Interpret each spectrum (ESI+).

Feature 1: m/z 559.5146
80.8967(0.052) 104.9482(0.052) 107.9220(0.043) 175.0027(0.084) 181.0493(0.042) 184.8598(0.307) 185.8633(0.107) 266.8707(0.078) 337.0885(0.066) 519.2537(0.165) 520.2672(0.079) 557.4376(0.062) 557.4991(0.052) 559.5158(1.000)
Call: Reads as inorganic or metal-containing ion. Eluted at 7.3 min.

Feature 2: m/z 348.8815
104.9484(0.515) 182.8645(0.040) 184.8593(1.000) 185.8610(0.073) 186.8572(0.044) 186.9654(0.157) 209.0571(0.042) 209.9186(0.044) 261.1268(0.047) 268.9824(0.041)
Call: Reads as inorganic or metal-containing ion. Eluted at 7.2 min.

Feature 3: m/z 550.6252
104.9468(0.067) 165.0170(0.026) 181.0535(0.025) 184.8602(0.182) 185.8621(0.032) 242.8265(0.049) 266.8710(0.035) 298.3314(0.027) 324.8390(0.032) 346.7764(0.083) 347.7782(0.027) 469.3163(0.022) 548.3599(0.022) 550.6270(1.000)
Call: Reads as inorganic or metal-containing ion. Eluted at 7.2 min.

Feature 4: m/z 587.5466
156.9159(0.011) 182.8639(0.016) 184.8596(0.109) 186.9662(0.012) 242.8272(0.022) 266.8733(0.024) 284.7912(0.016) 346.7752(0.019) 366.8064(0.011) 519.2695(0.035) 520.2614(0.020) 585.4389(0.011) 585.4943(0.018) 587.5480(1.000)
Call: Reads as inorganic or metal-containing ion. A better scan would help confirm this. Eluted at 7.0 min.

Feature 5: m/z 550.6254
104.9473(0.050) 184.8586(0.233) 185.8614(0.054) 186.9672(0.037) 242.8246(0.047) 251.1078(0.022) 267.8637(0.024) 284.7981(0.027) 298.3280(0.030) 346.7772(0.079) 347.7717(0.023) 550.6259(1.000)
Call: Reads as inorganic or metal-containing ion. Eluted at 7.1 min.

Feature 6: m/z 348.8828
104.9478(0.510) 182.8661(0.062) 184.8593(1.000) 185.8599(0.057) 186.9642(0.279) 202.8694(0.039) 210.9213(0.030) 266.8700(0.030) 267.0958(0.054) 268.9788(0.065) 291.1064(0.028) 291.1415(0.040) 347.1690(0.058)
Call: Reads as inorganic or metal-containing ion. Eluted at 7.3 min.

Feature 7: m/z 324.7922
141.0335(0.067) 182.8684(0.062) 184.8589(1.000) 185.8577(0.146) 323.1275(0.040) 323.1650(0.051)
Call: Reads as inorganic or metal-containing ion. Eluted at 6.6 min.

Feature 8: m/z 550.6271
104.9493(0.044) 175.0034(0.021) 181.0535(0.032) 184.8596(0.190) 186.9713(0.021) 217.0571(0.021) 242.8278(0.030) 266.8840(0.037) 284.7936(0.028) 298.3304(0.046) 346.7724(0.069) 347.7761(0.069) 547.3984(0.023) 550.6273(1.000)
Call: Reads as inorganic or metal-containing ion. Eluted at 7.2 min.

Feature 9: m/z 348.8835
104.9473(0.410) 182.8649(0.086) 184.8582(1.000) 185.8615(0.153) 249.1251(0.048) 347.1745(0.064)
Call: Reads as inorganic or metal-containing ion. Eluted at 7.1 min.

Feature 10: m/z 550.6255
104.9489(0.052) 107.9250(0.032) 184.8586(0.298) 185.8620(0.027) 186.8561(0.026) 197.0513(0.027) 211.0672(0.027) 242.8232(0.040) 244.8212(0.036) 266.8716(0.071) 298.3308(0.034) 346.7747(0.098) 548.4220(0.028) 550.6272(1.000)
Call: Reads as inorganic or metal-containing ion. Eluted at 7.2 min.

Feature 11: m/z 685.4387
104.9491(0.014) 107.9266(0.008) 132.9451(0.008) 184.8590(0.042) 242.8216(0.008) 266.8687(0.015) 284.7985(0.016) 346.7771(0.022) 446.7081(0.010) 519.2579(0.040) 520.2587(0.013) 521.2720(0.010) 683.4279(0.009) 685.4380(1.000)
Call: Ion formula probably C42H63NaO4P+. This ion alone may not settle the call. Eluted at 6.8 min.

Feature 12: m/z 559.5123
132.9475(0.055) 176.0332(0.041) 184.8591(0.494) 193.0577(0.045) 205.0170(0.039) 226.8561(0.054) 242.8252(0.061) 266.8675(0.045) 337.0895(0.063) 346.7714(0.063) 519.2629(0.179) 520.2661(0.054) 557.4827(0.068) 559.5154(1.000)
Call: Reads as inorganic or metal-containing ion. Eluted at 7.2 min.

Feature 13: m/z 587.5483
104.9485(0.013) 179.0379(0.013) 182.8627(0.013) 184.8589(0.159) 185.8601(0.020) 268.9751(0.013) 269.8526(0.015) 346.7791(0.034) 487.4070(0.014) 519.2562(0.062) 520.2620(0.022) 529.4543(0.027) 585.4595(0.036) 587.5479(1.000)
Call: Reads as inorganic or metal-containing ion. Eluted at 7.0 min.

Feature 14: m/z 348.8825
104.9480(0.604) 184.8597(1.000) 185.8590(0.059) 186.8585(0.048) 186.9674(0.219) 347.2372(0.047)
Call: Reads as inorganic or metal-containing ion. Eluted at 7.1 min.

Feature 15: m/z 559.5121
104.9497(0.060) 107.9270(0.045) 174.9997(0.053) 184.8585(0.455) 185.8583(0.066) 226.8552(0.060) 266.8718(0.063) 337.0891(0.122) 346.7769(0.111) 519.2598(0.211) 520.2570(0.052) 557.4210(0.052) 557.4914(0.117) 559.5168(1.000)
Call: Reads as inorganic or metal-containing ion. Eluted at 7.1 min.

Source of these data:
Organism or sample type: Akkermansia muciniphila
Acquired on: impact HD
Time: 48 h
Setting: anaerobic
Extract: 50% methanol-water
Medium: diluted BHI
Treatment: chemical mixture
Strain: ATCC BAA-835
Project: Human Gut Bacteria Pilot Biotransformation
